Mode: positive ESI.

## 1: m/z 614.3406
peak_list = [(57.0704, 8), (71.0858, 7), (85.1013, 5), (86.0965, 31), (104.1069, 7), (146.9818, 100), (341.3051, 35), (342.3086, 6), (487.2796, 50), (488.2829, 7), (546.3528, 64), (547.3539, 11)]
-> Small ions: 104.1069 C5H14NO+, 86.0965 C5H12N+, 71.0858 C5H11+, 57.0704 C4H9+. tR 408 s.

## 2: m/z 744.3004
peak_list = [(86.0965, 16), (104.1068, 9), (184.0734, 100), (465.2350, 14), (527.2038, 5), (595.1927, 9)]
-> Small ions: 104.1068 C5H14NO+, 86.0965 C5H12N+. tR 418 s.

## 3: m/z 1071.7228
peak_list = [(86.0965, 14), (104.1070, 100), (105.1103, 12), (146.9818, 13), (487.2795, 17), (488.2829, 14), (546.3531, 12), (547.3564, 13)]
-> Ion formula probably C52H108N2NaO14P2+. What was isolated is the M+2 isotope of that ion. tR 415 s.

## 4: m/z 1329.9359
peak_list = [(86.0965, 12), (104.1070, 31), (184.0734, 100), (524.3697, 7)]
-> Small ions: 104.1070 C5H14NO+, 86.0965 C5H12N+. tR 417 s.

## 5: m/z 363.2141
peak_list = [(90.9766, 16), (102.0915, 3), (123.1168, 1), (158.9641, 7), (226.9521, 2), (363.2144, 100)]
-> Ion formula probably C19H32NaO5+. This ion alone may not settle the call. tR 410 s.

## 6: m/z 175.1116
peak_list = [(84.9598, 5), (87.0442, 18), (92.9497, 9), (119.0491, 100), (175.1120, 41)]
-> Ion formula probably C12H15O+. Possibly formed in the source. tR 413 s.
Peaks:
- m/z 175.1120 C12H15O+ precursor
- m/z 119.0491 C8H7O+ (loss of C4H8)

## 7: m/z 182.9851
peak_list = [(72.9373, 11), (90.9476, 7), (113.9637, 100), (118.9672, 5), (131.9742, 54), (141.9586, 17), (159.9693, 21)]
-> Reads as inorganic or metal-containing ion. tR 418 s.

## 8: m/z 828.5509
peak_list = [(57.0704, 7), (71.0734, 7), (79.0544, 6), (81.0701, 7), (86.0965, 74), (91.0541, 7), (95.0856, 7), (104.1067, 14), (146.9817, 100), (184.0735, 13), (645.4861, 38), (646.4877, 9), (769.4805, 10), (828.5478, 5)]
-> Likely formula C46H80NO8P ([M+Na]+, ion C46H80NNaO8P+). Likely class: Glycerophospholipids. tR 413 s.
Peaks:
- m/z 828.5478 C46H80NNaO8P+ precursor
- m/z 769.4805 C43H71NaO8P+ (loss of C3H9N)
- m/z 146.9817 C2H5NaO4P+
- m/z 104.1067 C5H14NO+
- m/z 95.0856 C7H11+
- m/z 91.0541 C7H7+
- m/z 86.0965 C5H12N+
- m/z 81.0701 C6H9+
- m/z 79.0544 C6H7+
- m/z 57.0704 C4H9+

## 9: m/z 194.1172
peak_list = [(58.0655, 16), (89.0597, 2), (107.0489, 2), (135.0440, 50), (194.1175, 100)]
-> Tentatively (4-carboxyphenyl)methyl-trimethylazanium, C[N+](C)(C)Cc1ccc(C(=O)O)cc1 (C11H16NO2, [M]+). tR 413 s.
Peaks:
- m/z 194.1175 C11H16NO2+ precursor
- m/z 135.0440 C8H7O2+ (loss of C3H9N)
- m/z 107.0489 C7H7O+ (loss of C4H9NO)
- m/z 58.0655 C3H8N+
Structure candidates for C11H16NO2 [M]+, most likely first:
- (4-carboxyphenyl)methyl-trimethylazanium, C[N+](C)(C)Cc1ccc(C(=O)O)cc1, p=58%
- (3-carboxyphenyl)methyl-trimethylazanium, C[N+](C)(C)Cc1cccc(C(=O)O)c1, p=6%
- other, p=36%

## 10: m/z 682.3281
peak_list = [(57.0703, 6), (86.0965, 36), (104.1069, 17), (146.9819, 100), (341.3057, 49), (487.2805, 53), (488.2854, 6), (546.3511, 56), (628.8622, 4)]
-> Small ions: 104.1069 C5H14NO+, 86.0965 C5H12N+, 57.0703 C4H9+. tR 408 s.

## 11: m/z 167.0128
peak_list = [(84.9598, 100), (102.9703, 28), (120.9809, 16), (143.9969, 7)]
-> Reads as inorganic or metal-containing ion. tR 417 s.

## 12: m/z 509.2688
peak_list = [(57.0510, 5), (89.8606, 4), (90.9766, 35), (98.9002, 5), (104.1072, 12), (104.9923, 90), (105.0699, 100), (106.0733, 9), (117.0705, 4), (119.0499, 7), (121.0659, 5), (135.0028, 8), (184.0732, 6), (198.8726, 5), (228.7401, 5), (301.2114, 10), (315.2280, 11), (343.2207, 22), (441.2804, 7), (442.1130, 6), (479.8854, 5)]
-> Small ions: 105.0699 C8H9+, 104.1072 C5H14NO+. tR 410 s.

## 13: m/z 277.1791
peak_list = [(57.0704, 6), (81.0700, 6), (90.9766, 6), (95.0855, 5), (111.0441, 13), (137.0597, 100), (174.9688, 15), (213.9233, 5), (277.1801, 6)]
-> Tentatively shogaol, CCCCCC=CC(=O)CCc1ccc(O)c(OC)c1 or a related isomer (C17H24O3, [M+H]+). tR 411 s.
Peaks:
- m/z 277.1801 C17H25O3+ precursor
- m/z 137.0597 C8H9O2+
- m/z 111.0441 C6H7O2+
- m/z 95.0855 C7H11+
- m/z 81.0700 C6H9+
- m/z 57.0704 C4H9+
Structure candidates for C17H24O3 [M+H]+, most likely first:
- shogaol, CCCCCC=CC(=O)CCc1ccc(O)c(OC)c1, p=22%
- 2-(4-hydroxyphenyl)ethenyl nonanoate, CCCCCCCCC(=O)OC=Cc1ccc(O)cc1, p=5%
- other, p=73%

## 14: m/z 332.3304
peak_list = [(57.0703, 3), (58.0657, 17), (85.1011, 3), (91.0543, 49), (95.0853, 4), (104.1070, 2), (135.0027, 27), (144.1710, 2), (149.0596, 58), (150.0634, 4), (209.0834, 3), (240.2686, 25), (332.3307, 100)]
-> Benzyl-dimethyl-tetradecylammonium, CCCCCCCCCCCCCC[N+](C)(C)Cc1ccccc1 or a close isomer (C23H42N, [M]+). tR 419 s.
Peaks:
- m/z 332.3307 C23H42N+ precursor
- m/z 240.2686 C16H34N+ (loss of C7H8)
- m/z 95.0853 C7H11+
- m/z 91.0543 C7H7+
- m/z 85.1011 C6H13+
- m/z 58.0657 C3H8N+
- m/z 57.0703 C4H9+
Structure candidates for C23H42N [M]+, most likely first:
- Benzyl-dimethyl-tetradecylammonium, CCCCCCCCCCCCCC[N+](C)(C)Cc1ccccc1, p=99%
- other, p=1%

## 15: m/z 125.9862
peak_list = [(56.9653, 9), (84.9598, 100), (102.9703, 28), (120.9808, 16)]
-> Reads as calcium adduct ion (CaC3H4NO2+). tR 409 s.

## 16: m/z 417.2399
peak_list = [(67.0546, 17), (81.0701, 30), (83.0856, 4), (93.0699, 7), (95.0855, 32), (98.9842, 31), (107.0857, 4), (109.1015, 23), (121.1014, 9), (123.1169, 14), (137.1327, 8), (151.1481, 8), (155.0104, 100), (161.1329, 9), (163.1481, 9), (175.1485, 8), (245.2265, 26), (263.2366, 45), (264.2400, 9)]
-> Ion formula probably C21H38O6P+. tR 408 s.
Peaks:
- m/z 263.2366 C18H31O+
- m/z 245.2265 C18H29+
- m/z 175.1485 C13H19+
- m/z 163.1481 C12H19+
- m/z 161.1329 C12H17+
- m/z 155.0104 C3H8O5P+
- m/z 151.1481 C11H19+
- m/z 137.1327 C10H17+
- m/z 123.1169 C9H15+
- m/z 121.1014 C9H13+
- m/z 109.1015 C8H13+
- m/z 107.0857 C8H11+
- m/z 98.9842 H4O4P+
- m/z 95.0855 C7H11+
- m/z 93.0699 C7H9+
- m/z 83.0856 C6H11+
- m/z 81.0701 C6H9+
- m/z 67.0546 C5H7+
Structure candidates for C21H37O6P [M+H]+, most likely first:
- CPA(18:2(9Z,12Z)/0:0), CCCCCC=CCC=CCCCCCCCC(=O)OCC1COP(=O)(O)O1, p=43%
- other, p=57%

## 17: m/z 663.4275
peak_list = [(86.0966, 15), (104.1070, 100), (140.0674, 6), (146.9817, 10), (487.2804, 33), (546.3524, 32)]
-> Small ions: 104.1070 C5H14NO+, 86.0966 C5H12N+. tR 414 s.

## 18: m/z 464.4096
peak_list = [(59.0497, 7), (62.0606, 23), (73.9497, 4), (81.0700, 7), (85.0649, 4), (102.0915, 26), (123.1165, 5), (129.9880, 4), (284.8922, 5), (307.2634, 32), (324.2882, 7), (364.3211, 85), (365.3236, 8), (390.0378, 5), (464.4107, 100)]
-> Likely formula C29H53NO3 ([M+H]+, ion C29H54NO3+). Likely class: Fatty Acyls. tR 409 s.
Peaks:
- m/z 464.4107 C29H54NO3+ precursor
- m/z 364.3211 C23H42NO2+
- m/z 307.2634 C20H35O2+
- m/z 123.1165 C9H15+
- m/z 102.0915 C5H12NO+
- m/z 85.0649 C5H9O+
- m/z 81.0700 C6H9+
- m/z 62.0606 C2H8NO+
- m/z 59.0497 C3H7O+
Structure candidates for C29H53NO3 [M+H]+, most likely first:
- CCCCCC=CCC=CCCCCCCCC(=O)OCCN1C(C)(C)CC(O)CC1(C)C (in silico), p=20%
- other, p=80%

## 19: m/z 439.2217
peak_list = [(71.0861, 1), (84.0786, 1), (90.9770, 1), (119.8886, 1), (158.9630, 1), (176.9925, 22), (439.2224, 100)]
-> Ion formula probably C21H37NaO6P+. A better scan would help confirm this. tR 408 s.
Peaks:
- m/z 439.2224 C21H37NaO6P+ precursor
- m/z 176.9925 C3H7NaO5P+
- m/z 71.0861 C5H11+
Structure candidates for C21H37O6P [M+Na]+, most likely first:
- CPA(18:2(9Z,12Z)/0:0), CCCCCC=CCC=CCCCCCCCC(=O)OCC1COP(=O)(O)O1, p=21%
- CC=CCC=CCC=CCCCCCCCCC1OCC(COP(=O)(O)O)O1, p=4%
- other, p=75%

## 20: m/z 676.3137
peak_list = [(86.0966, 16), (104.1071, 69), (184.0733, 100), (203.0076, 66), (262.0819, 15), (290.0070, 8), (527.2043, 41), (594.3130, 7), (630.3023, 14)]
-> Small ions: 104.1071 C5H14NO+, 86.0966 C5H12N+. tR 418 s.

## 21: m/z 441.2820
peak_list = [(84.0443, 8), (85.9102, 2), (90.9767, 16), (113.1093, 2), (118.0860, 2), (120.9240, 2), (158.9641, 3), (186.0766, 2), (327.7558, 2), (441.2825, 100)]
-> Composition C22H42NaO7+; not identified further. This ion alone may not settle the call. tR 412 s.

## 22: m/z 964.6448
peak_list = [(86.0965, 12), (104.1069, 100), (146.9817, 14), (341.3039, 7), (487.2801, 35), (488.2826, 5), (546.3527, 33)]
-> Ion formula probably C46H97N2O14P2+. What was isolated is the M+1 isotope of that ion. tR 414 s.
